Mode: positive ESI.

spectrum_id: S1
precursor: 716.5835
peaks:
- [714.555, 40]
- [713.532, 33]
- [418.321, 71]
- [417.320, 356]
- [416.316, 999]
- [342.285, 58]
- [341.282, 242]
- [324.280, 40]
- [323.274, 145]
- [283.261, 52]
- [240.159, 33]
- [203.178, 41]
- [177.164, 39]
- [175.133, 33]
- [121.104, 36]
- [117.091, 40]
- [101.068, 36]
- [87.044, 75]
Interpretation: Ion C44H78NO6+, likely [M+H]+ of C44H77NO6; structure open. Class: Steroids and steroid derivatives. Eluted at 538 s.
Candidates for C44H77NO6 [M+H]+, with the chance of each: 17% CCCCCCC(O)CCCCCCCCCCC(=O)OC1CCC2(C)C(CCC3C2CCC2(C)C(C(C)CCC(=O)NCC(=O)O)CCC32)C1 (in silico); 83% something else
Fragment ions: 416.316 = C26H42NO3+; 341.282 = C24H37O+; 323.274 = C24H35+; 283.261 = C18H35O2+; 203.178 = C15H23+; 117.091 = C6H13O2+; 87.044 = C4H7O2+

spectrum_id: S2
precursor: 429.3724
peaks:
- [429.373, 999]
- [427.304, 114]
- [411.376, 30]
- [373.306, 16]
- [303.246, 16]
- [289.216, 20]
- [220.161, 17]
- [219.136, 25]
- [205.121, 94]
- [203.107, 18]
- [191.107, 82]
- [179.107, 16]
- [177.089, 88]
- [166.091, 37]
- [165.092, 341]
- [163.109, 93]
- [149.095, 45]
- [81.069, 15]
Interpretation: Ion C29H49O2+, likely [M+H]+ of C29H48O2; structure open. Class: Prenol lipids. Eluted at 545 s.
Candidates for C29H48O2 [M+H]+, with the chance of each: 25% Cc1c(C)c2c(c(C)c1O)CCC(C)(C=CCC(C)CCCC(C)CCCC(C)C)O2; 4% Cc1c(C)c2c(c(C)c1O)CCC(C)(CCCC(C)CCCC(C)CCC1CC1C)O2; 3% C=C(C)C(CCC(C)CCCC(C)C)CCC1(C)CCc2c(C)c(O)c(C)c(C)c2O1; 68% something else
Fragment ions: 429.373 = precursor; 289.216 = C19H29O2+; 219.136 = C14H19O2+; 205.121 = C13H17O2+; 203.107 = C13H15O2+; 191.107 = C12H15O2+; 179.107 = C11H15O2+; 177.089 = C11H13O2+; 165.092 = C10H13O2+; 149.095 = C10H13O+; 81.069 = C6H9+

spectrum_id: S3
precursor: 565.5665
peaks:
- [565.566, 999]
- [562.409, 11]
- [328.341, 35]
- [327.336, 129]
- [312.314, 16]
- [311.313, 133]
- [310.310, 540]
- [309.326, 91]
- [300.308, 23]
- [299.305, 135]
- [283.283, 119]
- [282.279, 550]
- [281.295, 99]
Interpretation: [M+H]+ of C36H72N2O2; probably N-[2-(hexadecanoylamino)ethyl]octadecanamide, CCCCCCCCCCCCCCCCCC(=O)NCCNC(=O)CCCCCCCCCCCCCCC or a near isomer. Class: Fatty Acyls. Eluted at 541 s.
Candidates for C36H72N2O2 [M+H]+, with the chance of each: 73% N-[2-(hexadecanoylamino)ethyl]octadecanamide, CCCCCCCCCCCCCCCCCC(=O)NCCNC(=O)CCCCCCCCCCCCCCC; 27% something else
Fragment ions: 565.566 = precursor; 327.336 = C20H43N2O+; 310.310 = C20H40NO+; 309.326 = C20H41N2+; 299.305 = C18H39N2O+; 282.279 = C18H36NO+; 281.295 = C18H37N2+

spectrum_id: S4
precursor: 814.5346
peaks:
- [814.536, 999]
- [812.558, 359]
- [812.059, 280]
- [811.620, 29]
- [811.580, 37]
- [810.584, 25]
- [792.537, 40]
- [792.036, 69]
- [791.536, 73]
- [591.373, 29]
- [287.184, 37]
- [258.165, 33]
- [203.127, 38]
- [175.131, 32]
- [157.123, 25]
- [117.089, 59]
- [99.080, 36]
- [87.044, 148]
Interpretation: By mass alone: 157.123 C9H17O2+, 87.044 C4H7O2+. Eluted at 544 s.

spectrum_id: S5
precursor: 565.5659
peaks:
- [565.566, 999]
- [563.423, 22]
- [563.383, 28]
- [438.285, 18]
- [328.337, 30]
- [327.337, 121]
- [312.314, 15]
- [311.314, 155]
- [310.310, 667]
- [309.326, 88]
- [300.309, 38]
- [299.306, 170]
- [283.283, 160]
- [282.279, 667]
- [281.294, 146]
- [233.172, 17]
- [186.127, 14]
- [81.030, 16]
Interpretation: [M+H]+ of C36H72N2O2; probably N-[2-(hexadecanoylamino)ethyl]octadecanamide, CCCCCCCCCCCCCCCCCC(=O)NCCNC(=O)CCCCCCCCCCCCCCC or a near isomer. Eluted at 539 s.
Candidates for C36H72N2O2 [M+H]+, with the chance of each: 72% N-[2-(hexadecanoylamino)ethyl]octadecanamide, CCCCCCCCCCCCCCCCCC(=O)NCCNC(=O)CCCCCCCCCCCCCCC; 28% something else
Fragment ions: 565.566 = precursor; 327.337 = C20H43N2O+; 310.310 = C20H40NO+; 309.326 = C20H41N2+; 299.306 = C18H39N2O+; 282.279 = C18H36NO+; 281.294 = C18H37N2+

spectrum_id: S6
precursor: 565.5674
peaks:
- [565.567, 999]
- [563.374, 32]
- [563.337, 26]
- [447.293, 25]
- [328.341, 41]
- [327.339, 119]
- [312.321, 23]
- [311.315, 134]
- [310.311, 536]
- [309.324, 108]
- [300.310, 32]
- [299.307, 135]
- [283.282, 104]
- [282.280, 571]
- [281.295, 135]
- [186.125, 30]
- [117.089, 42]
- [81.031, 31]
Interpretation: [M+H]+ of C36H72N2O2; probably N-[2-(hexadecanoylamino)ethyl]octadecanamide, CCCCCCCCCCCCCCCCCC(=O)NCCNC(=O)CCCCCCCCCCCCCCC or a near isomer. Eluted at 538 s.
Candidates for C36H72N2O2 [M+H]+, with the chance of each: 72% N-[2-(hexadecanoylamino)ethyl]octadecanamide, CCCCCCCCCCCCCCCCCC(=O)NCCNC(=O)CCCCCCCCCCCCCCC; 28% something else
Fragment ions: 565.567 = precursor; 327.339 = C20H43N2O+; 310.311 = C20H40NO+; 309.324 = C20H41N2+; 299.307 = C18H39N2O+; 282.280 = C18H36NO+; 281.295 = C18H37N2+

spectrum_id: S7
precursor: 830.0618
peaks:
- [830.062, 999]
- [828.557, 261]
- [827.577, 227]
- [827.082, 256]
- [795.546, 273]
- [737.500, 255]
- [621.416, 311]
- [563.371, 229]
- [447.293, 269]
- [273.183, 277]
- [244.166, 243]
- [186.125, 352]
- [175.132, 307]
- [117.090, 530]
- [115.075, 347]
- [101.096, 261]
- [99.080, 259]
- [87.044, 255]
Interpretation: By mass alone: 87.044 C4H7O2+. Eluted at 541 s.

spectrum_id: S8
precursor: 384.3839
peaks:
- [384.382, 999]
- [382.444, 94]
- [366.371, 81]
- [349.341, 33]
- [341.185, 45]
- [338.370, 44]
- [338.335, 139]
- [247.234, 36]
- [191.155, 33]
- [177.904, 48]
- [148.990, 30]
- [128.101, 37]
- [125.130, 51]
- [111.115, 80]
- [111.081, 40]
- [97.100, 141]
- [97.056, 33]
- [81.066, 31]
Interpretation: Ion formula probably C24H50NO2+. Eluted at 538 s.

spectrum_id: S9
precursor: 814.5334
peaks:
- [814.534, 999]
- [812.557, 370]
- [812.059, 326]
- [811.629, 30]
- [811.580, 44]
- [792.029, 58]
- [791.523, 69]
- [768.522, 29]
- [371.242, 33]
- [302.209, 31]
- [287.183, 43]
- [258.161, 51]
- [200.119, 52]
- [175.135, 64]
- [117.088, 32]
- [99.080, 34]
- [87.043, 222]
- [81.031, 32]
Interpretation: By mass alone: 87.043 C4H7O2+. Eluted at 542 s.

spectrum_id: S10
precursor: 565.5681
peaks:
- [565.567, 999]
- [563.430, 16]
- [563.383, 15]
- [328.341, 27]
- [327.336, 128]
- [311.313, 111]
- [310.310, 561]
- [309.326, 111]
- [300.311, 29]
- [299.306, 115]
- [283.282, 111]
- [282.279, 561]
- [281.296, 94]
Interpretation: [M+H]+ of C36H72N2O2; probably N-[2-(hexadecanoylamino)ethyl]octadecanamide, CCCCCCCCCCCCCCCCCC(=O)NCCNC(=O)CCCCCCCCCCCCCCC or a near isomer. Class: Fatty Acyls. Eluted at 543 s.
Candidates for C36H72N2O2 [M+H]+, with the chance of each: 73% N-[2-(hexadecanoylamino)ethyl]octadecanamide, CCCCCCCCCCCCCCCCCC(=O)NCCNC(=O)CCCCCCCCCCCCCCC; 27% something else
Fragment ions: 565.567 = precursor; 327.336 = C20H43N2O+; 310.310 = C20H40NO+; 309.326 = C20H41N2+; 299.306 = C18H39N2O+; 282.279 = C18H36NO+; 281.296 = C18H37N2+

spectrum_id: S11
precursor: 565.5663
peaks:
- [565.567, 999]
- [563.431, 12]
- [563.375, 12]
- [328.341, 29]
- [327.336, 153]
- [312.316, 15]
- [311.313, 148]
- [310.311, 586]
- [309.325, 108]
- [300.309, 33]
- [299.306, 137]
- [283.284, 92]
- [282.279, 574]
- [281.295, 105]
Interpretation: [M+H]+ of C36H72N2O2; probably N-[2-(hexadecanoylamino)ethyl]octadecanamide, CCCCCCCCCCCCCCCCCC(=O)NCCNC(=O)CCCCCCCCCCCCCCC or a near isomer. Class: Fatty Acyls. Eluted at 543 s.
Candidates for C36H72N2O2 [M+H]+, with the chance of each: 73% N-[2-(hexadecanoylamino)ethyl]octadecanamide, CCCCCCCCCCCCCCCCCC(=O)NCCNC(=O)CCCCCCCCCCCCCCC; 27% something else
Fragment ions: 565.567 = precursor; 327.336 = C20H43N2O+; 310.311 = C20H40NO+; 309.325 = C20H41N2+; 299.306 = C18H39N2O+; 282.279 = C18H36NO+; 281.295 = C18H37N2+

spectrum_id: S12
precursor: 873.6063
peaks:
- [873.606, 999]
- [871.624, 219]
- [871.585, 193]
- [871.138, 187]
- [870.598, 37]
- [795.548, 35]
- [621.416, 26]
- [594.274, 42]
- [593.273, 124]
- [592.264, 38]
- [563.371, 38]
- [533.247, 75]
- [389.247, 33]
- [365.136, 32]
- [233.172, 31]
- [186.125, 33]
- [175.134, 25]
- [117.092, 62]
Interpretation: By mass alone: 117.092 C6H13O2+. Eluted at 544 s.

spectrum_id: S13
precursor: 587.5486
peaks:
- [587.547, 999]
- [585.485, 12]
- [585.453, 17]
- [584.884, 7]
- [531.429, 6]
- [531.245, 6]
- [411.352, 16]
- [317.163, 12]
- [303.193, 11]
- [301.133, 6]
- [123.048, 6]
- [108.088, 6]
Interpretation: The ion is C36H72N2NaO2+. This ion alone may not settle the call. Eluted at 541 s.

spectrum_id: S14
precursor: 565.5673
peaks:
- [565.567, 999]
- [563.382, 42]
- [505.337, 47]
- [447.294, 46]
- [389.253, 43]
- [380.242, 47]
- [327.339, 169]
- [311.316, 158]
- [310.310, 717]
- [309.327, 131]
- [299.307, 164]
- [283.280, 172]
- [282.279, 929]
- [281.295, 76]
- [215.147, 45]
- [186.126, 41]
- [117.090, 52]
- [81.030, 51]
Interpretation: [M+H]+ of C36H72N2O2; probably N-[2-(hexadecanoylamino)ethyl]octadecanamide, CCCCCCCCCCCCCCCCCC(=O)NCCNC(=O)CCCCCCCCCCCCCCC or a near isomer. Eluted at 538 s.
Candidates for C36H72N2O2 [M+H]+, with the chance of each: 71% N-[2-(hexadecanoylamino)ethyl]octadecanamide, CCCCCCCCCCCCCCCCCC(=O)NCCNC(=O)CCCCCCCCCCCCCCC; 29% something else
Fragment ions: 565.567 = precursor; 327.339 = C20H43N2O+; 310.310 = C20H40NO+; 309.327 = C20H41N2+; 299.307 = C18H39N2O+; 282.279 = C18H36NO+; 281.295 = C18H37N2+; 117.090 = C6H13O2+

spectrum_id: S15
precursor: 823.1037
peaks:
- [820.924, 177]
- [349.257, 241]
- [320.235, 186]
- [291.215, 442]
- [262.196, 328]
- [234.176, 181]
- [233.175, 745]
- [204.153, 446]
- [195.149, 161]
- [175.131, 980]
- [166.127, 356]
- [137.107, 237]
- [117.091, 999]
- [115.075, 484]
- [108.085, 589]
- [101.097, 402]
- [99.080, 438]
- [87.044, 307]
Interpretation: By mass alone: 137.107 C8H13N2+, 87.044 C4H7O2+. Eluted at 539 s.

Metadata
Organism or sample type: Homo sapiens
Instrument: maXis
Study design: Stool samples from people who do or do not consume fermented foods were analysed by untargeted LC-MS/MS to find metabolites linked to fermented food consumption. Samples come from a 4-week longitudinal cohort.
Material: feces
Data set: Danone fermentation study
MassIVE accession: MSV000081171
